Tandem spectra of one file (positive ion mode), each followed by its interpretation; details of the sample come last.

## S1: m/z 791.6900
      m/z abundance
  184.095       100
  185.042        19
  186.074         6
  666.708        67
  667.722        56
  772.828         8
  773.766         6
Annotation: Tentative composition C45H94N2O6P+. The selected precursor is its M+2 isotope peak. Eluted at 23.6 min.

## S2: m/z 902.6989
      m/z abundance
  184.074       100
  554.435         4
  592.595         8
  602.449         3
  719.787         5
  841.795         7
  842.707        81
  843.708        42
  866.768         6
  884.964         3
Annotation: Likely the lipid PC O-46:7 (C54H96NO7P, [M+H]+). Eluted at 23.5 min.

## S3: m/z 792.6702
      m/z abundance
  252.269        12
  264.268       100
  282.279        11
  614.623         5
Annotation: Likely the lipid HexCer 42:2;O2 (C48H91NO8, [M+H-H2O]+). Eluted at 23.4 min.
Peak formulas, by exact mass: 614.623 C42H80NO+; 282.279 C18H36NO+; 264.268 C18H34N+; 252.269 C17H34N+

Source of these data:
Acquired on: LTQ Velos ETD
Study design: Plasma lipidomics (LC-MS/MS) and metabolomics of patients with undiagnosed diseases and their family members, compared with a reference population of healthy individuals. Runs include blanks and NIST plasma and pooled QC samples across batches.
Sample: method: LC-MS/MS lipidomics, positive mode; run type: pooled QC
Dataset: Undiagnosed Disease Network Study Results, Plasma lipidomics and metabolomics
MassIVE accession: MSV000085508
